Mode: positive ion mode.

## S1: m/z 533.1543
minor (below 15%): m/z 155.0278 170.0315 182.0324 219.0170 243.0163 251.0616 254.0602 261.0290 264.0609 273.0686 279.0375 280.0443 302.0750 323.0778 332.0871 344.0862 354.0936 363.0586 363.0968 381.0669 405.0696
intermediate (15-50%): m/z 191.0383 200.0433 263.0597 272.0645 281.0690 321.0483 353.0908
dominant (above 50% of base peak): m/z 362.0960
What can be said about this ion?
Mass differences fit C6H12O6 to 353.0908. Ranked ion formulas (unconfirmed): C20H29N4O11S+ 0.15. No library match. It comes off at 0.3 min.

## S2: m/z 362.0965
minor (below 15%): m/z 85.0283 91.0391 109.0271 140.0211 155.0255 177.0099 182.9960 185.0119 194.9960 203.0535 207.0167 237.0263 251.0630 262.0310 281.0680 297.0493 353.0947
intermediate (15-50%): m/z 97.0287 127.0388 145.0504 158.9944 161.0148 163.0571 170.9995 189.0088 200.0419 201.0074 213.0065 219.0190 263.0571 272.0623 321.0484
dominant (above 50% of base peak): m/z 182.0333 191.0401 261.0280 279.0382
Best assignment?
Mass differences fit C6H12O6 to 182.0333. Small ions: 127.0388 C6H7O3+, 97.0287 C5H5O2+, 91.0391 C3H7O3+, 85.0283 C4H5O2+. Formula: undetermined. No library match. It comes off at 0.4 min.

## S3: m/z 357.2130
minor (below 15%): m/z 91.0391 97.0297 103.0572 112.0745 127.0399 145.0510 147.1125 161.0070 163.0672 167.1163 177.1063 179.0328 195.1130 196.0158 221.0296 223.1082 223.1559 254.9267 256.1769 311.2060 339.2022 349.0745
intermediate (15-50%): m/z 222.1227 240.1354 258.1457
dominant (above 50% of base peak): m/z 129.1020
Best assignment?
Ion C16H29N4O5+, likely [M+H]+ of C16H28N4O5; structure open. It comes off at 0.7 min.
Peak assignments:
- 91.0391: C3H7O3+
- 129.1020: C6H13N2O+
- 145.0510: C7H5N4+
- 147.1125: C6H15N2O2+
- 195.1130: C10H15N2O2+
- 222.1227: C11H16N3O2+
- 223.1082: C11H15N2O3+
- 311.2060: C15H27N4O3+ (CH2O2 lost)

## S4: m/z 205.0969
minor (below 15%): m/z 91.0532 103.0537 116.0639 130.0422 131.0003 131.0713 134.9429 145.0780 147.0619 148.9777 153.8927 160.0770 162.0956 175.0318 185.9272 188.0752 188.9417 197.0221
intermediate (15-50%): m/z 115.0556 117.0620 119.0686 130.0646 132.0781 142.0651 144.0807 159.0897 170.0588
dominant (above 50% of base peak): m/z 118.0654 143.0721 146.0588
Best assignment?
Ion C11H13N2O2+, likely [M+H]+ of C11H12N2O2; structure open. This scan alone may not settle the call. It comes off at 0.9 min.
Peak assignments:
- 91.0532: C7H7+
- 103.0537: C8H7+
- 118.0654: C8H8N+ (C3H5NO2 lost)
- 130.0646: C9H8N+ (C2H5NO2 lost)
- 142.0651: C10H8N+ (CH5NO2 lost)
- 143.0721: C10H9N+•
- 144.0807: C10H10N+ (CH3NO2 lost)
- 146.0588: C9H8NO+ (C2H5NO lost)
- 170.0588: C11H8NO+ (H2O + NH3 lost)
Candidates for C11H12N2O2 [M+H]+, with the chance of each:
- 0.30 Tryptophan, NC(Cc1c[nH]c2ccccc12)C(=O)O
- 0.70 none of these

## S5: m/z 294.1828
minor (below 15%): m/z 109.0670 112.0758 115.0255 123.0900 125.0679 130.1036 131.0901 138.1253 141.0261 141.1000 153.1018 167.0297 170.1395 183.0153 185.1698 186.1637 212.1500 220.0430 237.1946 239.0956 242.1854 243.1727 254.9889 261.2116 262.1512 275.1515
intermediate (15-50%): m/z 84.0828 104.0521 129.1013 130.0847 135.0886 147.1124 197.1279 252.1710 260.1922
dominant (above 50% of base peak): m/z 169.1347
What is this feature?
Mass differences fit C2H2O to 252.1710. Small ions: 147.1124 C6H15N2O2+, 112.0758 C6H10NO+. Formula: undetermined. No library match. It comes off at 2.8 min.

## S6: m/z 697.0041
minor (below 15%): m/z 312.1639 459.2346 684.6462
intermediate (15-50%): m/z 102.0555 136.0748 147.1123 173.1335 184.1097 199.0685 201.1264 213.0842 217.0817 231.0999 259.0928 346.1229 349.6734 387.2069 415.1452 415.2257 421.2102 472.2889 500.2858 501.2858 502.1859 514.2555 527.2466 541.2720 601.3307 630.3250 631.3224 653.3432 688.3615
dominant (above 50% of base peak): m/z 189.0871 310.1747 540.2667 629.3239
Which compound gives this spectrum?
Small ions: 147.1123 C6H15N2O2+, 102.0555 C4H8NO2+. Formula: undetermined. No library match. It comes off at 3.2 min.

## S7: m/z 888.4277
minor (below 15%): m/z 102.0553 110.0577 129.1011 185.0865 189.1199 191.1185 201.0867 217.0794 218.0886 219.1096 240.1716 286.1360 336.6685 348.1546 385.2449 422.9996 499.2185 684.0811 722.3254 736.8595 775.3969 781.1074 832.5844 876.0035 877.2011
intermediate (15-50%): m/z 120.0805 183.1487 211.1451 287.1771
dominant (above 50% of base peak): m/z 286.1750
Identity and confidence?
Small ions: 120.0805 C8H10N+, 102.0553 C4H8NO2+. Formula: undetermined. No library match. It comes off at 3.6 min.

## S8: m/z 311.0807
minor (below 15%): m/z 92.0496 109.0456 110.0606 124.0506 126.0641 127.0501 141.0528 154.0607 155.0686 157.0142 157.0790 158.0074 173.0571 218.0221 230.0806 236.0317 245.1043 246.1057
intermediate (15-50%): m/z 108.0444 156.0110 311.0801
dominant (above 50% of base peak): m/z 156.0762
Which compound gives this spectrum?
Likely Sulfadimethoxine, COc1cc(NS(=O)(=O)c2ccc(N)cc2)nc(OC)n1 (C12H14N4O4S, [M+H]+). Class: Benzene and substituted derivatives. It comes off at 3.9 min.
Peak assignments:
- 92.0496: C6H6N+ from *c1ccc(N)cc1
- 108.0444: C6H6NO+
- 127.0501: C5H7N2O2+
- 154.0607: C6H8N3O2+ from *Nc1cc(OC)nc(OC)n1
- 156.0110: C6H6NO2S+ from *S(=O)(=O)c1ccc(N)cc1
- 156.0762: C6H10N3O2+ from *Nc1cc(OC)nc(OC)n1
- 173.0571: C9H7N3O+•
- 218.0221: C6H8N3O4S+ from *S(=O)(=O)Nc1cc(OC)nc(OC)n1
- 311.0801: C12H15N4O4S+ (precursor)
Candidates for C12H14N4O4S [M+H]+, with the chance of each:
- 0.79 Sulfadimethoxine, COc1cc(NS(=O)(=O)c2ccc(N)cc2)nc(OC)n1
- 0.09 sulphamoprine, COc1cc(OC)nc(NS(=O)(=O)c2ccc(N)cc2)n1
- 0.05 Sulfadoxine, COc1ncnc(NS(=O)(=O)c2ccc(N)cc2)c1OC
- 0.07 none of these

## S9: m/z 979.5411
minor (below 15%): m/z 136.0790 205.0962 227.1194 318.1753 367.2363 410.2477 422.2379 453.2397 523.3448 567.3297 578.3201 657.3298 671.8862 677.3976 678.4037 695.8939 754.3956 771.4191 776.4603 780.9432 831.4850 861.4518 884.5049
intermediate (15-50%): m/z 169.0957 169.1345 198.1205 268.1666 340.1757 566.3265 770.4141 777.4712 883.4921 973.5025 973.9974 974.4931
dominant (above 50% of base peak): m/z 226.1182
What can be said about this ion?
Mass differences fit C8H13NO5 to 776.4603. Formula: undetermined. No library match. It comes off at 4.6 min.

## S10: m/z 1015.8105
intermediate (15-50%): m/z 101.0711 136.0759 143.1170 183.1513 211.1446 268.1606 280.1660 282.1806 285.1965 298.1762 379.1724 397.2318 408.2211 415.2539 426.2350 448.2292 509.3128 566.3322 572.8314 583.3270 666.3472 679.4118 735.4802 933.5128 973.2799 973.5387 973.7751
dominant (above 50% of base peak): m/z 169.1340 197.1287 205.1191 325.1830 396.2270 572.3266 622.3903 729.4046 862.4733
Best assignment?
Small ions: 169.1340 C9H17N2O+, 136.0759 C8H10NO+, 101.0711 C4H9N2O+. Formula: undetermined. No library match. It comes off at 4.6 min.

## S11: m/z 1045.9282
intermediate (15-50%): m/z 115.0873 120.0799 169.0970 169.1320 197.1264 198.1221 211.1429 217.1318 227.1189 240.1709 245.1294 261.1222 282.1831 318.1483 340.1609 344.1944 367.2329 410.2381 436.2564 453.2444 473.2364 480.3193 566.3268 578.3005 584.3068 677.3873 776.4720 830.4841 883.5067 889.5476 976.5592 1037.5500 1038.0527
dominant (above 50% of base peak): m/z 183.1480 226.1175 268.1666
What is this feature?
Small ions: 169.0970 C8H13N2O2+, 120.0799 C8H10N+. Formula: undetermined. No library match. It comes off at 4.7 min.

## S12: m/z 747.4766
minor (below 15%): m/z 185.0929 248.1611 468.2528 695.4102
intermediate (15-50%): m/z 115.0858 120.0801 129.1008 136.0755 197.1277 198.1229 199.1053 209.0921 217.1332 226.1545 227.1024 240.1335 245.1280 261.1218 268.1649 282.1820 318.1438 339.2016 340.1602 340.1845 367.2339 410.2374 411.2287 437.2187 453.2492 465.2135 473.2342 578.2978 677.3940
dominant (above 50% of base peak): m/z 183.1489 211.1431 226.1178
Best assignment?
Small ions: 136.0755 C8H10NO+, 120.0801 C8H10N+, 115.0858 C5H11N2O+. Formula: undetermined. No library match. It comes off at 4.7 min.

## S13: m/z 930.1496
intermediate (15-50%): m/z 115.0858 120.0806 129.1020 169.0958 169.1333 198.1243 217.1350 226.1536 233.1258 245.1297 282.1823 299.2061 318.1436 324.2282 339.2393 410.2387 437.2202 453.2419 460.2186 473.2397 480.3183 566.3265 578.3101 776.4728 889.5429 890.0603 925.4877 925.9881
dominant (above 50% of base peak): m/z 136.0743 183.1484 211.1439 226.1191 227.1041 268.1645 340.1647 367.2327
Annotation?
Small ions: 169.1333 C9H17N2O+, 129.1020 C6H13N2O+, 120.0806 C8H10N+, 115.0858 C5H11N2O+. Formula: undetermined. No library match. It comes off at 4.7 min.

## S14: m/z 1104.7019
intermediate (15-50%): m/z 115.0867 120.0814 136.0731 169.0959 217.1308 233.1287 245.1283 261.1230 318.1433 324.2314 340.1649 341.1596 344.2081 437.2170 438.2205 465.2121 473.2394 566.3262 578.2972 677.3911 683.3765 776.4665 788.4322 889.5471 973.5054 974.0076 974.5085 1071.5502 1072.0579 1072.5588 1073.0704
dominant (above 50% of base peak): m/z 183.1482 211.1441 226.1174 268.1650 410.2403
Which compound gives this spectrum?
Small ions: 120.0814 C8H10N+, 115.0867 C5H11N2O+. Formula: undetermined. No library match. It comes off at 4.7 min.

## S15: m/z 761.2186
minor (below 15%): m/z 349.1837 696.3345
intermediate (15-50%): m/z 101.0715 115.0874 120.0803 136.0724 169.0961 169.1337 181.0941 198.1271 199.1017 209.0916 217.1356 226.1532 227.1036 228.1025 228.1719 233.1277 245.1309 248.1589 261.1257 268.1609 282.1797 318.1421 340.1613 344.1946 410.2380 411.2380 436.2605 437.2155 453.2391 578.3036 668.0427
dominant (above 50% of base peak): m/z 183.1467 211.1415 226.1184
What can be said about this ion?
Small ions: 169.1337 C9H17N2O+, 120.0803 C8H10N+, 101.0715 C4H9N2O+. Formula: undetermined. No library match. It comes off at 4.8 min.

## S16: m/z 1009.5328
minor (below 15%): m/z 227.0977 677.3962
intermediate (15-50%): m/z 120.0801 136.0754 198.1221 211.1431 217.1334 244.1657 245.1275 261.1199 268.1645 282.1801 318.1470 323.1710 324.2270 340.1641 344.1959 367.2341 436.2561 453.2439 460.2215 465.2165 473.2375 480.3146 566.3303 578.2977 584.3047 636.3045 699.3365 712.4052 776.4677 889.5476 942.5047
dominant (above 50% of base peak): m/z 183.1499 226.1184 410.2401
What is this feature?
Small ions: 120.0801 C8H10N+. Formula: undetermined. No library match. It comes off at 4.8 min.

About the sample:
Species: Homo sapiens
Instrument: maXis
Study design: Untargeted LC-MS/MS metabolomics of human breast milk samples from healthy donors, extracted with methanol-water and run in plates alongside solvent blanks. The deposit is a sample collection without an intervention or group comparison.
Sample: clinical group: healthy; method: positive ESI, C18 RP-UPLC, maXis Impact, 10 uL injection; extract: methanol-water (4:1); material: breast milk
Tags: breast milk, GNPS, SEED CMI
MassIVE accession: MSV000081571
